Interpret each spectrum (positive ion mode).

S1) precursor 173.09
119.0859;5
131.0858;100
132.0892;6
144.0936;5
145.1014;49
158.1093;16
No annotation. Eluted at 29.4 min.

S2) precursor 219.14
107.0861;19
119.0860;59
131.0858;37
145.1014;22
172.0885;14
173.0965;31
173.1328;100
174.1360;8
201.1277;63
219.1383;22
By mass alone: 173.1328 C13H17+, 145.1014 C11H13+, 131.0858 C10H11+, 119.0860 C9H11+, 107.0861 C8H11+. Eluted at 29.3 min.

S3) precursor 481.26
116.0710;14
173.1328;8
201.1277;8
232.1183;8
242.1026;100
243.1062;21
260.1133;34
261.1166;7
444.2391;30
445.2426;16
By mass alone: 173.1328 C13H17+, 116.0710 C5H10NO2+. Eluted at 29.4 min.

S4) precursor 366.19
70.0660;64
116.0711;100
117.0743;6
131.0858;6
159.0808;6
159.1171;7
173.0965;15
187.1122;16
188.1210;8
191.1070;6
By mass alone: 159.1171 C12H15+, 131.0858 C10H11+, 116.0711 C5H10NO2+, 70.0660 C4H8N+. Commonly read as 70.0660 (proline immonium), though other structures fit. Eluted at 29.3 min.

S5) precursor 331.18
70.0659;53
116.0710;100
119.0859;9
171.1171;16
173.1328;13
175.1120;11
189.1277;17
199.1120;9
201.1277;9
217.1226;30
By mass alone: 173.1328 C13H17+, 171.1171 C13H15+, 119.0859 C9H11+, 116.0710 C5H10NO2+, 70.0659 C4H8N+. Commonly read as 70.0659 (proline immonium), though other structures fit. Eluted at 29.4 min.

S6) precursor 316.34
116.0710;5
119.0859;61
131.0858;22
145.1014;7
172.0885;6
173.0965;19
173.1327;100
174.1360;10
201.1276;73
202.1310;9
Unknown. Eluted at 29.3 min.

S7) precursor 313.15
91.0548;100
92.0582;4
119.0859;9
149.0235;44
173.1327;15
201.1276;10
By mass alone: 91.0548 C7H7+. Commonly read as 91.0548 (benzyl or tropylium), though other structures fit. Eluted at 29.4 min.

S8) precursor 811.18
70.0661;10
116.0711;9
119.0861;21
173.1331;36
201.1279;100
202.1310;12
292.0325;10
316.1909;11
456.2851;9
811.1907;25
By mass alone: 173.1331 C13H17+, 119.0861 C9H11+, 116.0711 C5H10NO2+, 70.0661 C4H8N+. Eluted at 29.4 min.

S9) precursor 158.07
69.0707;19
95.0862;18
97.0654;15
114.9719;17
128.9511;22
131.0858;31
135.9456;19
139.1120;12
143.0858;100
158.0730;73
By mass alone: 97.0654 C6H9O+, 95.0862 C7H11+. Eluted at 29.3 min.

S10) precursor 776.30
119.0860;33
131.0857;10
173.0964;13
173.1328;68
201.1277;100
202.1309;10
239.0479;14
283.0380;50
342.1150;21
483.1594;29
By mass alone: 173.1328 C13H17+, 131.0857 C10H11+, 119.0860 C9H11+. Eluted at 29.3 min.

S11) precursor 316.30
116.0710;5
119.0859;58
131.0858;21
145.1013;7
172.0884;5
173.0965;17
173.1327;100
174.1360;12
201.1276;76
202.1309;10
By mass alone: 173.1327 C13H17+, 145.1013 C11H13+, 131.0858 C10H11+, 119.0859 C9H11+, 116.0710 C5H10NO2+. Eluted at 29.3 min.

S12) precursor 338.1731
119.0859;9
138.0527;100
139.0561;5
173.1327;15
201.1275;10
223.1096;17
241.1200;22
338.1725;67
By mass alone: 173.1327 C13H17+, 119.0859 C9H11+. Eluted at 29.3 min.

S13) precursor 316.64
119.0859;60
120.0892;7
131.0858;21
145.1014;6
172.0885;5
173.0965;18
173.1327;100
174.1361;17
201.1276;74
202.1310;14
Not annotated. Eluted at 29.4 min.

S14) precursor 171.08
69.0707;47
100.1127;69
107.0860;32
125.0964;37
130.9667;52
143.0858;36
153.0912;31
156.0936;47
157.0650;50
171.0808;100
By mass alone: 143.0858 C11H11+, 107.0860 C8H11+, 69.0707 C5H9+. Eluted at 29.4 min.

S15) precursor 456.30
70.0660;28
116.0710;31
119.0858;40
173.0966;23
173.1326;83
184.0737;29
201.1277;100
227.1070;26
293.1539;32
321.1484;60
By mass alone: 173.1326 C13H17+, 119.0858 C9H11+, 116.0710 C5H10NO2+, 70.0660 C4H8N+. Commonly read as 70.0660 (proline immonium), though other structures fit. Eluted at 29.3 min.

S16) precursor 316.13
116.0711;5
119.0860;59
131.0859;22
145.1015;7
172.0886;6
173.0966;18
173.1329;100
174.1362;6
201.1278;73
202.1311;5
By mass alone: 173.1329 C13H17+, 145.1015 C11H13+, 131.0859 C10H11+, 119.0860 C9H11+, 116.0711 C5H10NO2+. Eluted at 29.4 min.

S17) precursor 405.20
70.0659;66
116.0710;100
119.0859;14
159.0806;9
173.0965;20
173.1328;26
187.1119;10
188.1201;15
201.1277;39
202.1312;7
By mass alone: 173.1328 C13H17+, 119.0859 C9H11+, 116.0710 C5H10NO2+, 70.0659 C4H8N+. Commonly read as 70.0659 (proline immonium), though other structures fit. Eluted at 29.3 min.

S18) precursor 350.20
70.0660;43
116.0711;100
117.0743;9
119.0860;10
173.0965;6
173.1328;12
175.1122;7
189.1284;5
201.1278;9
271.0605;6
By mass alone: 173.1328 C13H17+, 119.0860 C9H11+, 116.0711 C5H10NO2+, 70.0660 C4H8N+. Commonly read as 70.0660 (proline immonium), though other structures fit. Eluted at 29.3 min.

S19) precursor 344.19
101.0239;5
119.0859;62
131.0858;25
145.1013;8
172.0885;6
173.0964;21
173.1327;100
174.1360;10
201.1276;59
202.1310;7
By mass alone: 173.1327 C13H17+, 145.1013 C11H13+, 131.0858 C10H11+, 119.0859 C9H11+, 101.0239 C4H5O3+. Eluted at 29.4 min.

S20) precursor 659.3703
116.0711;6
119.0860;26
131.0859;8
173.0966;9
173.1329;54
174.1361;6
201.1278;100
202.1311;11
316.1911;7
By mass alone: 173.1329 C13H17+, 131.0859 C10H11+, 119.0860 C9H11+, 116.0711 C5H10NO2+. Eluted at 29.4 min.

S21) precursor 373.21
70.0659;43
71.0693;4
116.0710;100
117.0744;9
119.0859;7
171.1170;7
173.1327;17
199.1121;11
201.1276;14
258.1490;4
By mass alone: 173.1327 C13H17+, 171.1170 C13H15+, 119.0859 C9H11+, 116.0710 C5H10NO2+, 70.0659 C4H8N+. Commonly read as 70.0659 (proline immonium), though other structures fit. Eluted at 29.3 min.

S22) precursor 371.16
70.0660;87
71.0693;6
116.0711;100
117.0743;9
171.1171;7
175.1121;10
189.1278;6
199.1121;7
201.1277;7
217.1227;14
By mass alone: 171.1171 C13H15+, 116.0711 C5H10NO2+, 70.0660 C4H8N+. Commonly read as 70.0660 (proline immonium), though other structures fit. Eluted at 29.4 min.

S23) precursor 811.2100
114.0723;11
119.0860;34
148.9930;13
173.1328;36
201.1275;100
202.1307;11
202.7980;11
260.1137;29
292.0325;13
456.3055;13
By mass alone: 173.1328 C13H17+, 119.0860 C9H11+. Eluted at 29.3 min.

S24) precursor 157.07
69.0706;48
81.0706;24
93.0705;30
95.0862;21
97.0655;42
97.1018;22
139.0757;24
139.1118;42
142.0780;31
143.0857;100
By mass alone: 97.1018 C7H13+, 97.0655 C6H9O+, 95.0862 C7H11+, 93.0705 C7H9+, 81.0706 C6H9+, 69.0706 C5H9+. Eluted at 29.4 min.

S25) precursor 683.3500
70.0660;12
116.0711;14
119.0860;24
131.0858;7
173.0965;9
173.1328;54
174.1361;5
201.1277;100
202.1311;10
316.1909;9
By mass alone: 173.1328 C13H17+, 131.0858 C10H11+, 119.0860 C9H11+, 116.0711 C5H10NO2+, 70.0660 C4H8N+. Eluted at 29.3 min.

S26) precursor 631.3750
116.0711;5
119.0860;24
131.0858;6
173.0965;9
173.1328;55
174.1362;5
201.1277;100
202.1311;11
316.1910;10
By mass alone: 173.1328 C13H17+, 131.0858 C10H11+, 119.0860 C9H11+. Eluted at 29.3 min.

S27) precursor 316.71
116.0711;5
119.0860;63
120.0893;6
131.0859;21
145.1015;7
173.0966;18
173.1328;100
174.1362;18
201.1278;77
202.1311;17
By mass alone: 116.0711 C5H10NO2+. Eluted at 29.3 min.

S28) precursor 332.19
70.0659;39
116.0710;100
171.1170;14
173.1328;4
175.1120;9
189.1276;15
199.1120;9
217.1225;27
By mass alone: 171.1170 C13H15+, 116.0710 C5H10NO2+, 70.0659 C4H8N+. Commonly read as 70.0659 (proline immonium), though other structures fit. Eluted at 29.3 min.

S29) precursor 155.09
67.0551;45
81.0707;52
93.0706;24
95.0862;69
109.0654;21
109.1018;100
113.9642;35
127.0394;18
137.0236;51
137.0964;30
By mass alone: 109.1018 C8H13+, 95.0862 C7H11+, 93.0706 C7H9+, 81.0707 C6H9+, 67.0551 C5H7+. Eluted at 29.3 min.

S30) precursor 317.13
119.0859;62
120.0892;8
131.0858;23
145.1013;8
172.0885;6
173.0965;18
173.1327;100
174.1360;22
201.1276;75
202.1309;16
By mass alone: 173.1327 C13H17+, 145.1013 C11H13+, 131.0858 C10H11+, 119.0859 C9H11+. Eluted at 29.4 min.

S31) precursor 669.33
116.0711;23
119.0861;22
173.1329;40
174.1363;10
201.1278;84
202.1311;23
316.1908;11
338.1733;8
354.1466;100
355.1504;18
By mass alone: 173.1329 C13H17+, 119.0861 C9H11+, 116.0711 C5H10NO2+. Eluted at 29.3 min.

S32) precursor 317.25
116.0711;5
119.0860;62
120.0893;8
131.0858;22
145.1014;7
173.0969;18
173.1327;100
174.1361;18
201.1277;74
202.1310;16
By mass alone: 116.0711 C5H10NO2+. Eluted at 29.3 min.

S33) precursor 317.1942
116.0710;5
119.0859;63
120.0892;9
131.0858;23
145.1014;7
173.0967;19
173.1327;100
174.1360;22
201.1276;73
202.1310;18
By mass alone: 173.1327 C13H17+, 145.1014 C11H13+, 131.0858 C10H11+, 119.0859 C9H11+, 116.0710 C5H10NO2+. Eluted at 29.3 min.

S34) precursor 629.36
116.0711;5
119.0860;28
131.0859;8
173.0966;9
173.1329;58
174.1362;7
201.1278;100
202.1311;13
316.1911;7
By mass alone: 173.1329 C13H17+, 131.0859 C10H11+, 119.0860 C9H11+. Eluted at 29.4 min.

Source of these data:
Species: Aspergillus aculeatus
Acquired on: Q Exactive
Study design: Fungal artificial chromosome mass spectrometry (FAC-MS) study in which Aspergillus species extracts are used to detect metabolites from heterologously expressed biosynthetic gene clusters. Runs cover A. aculeatus, A. terreus and A. wentii, four each.
Title: FAC-MS A terreus
Keywords: FAC-MS
Accession: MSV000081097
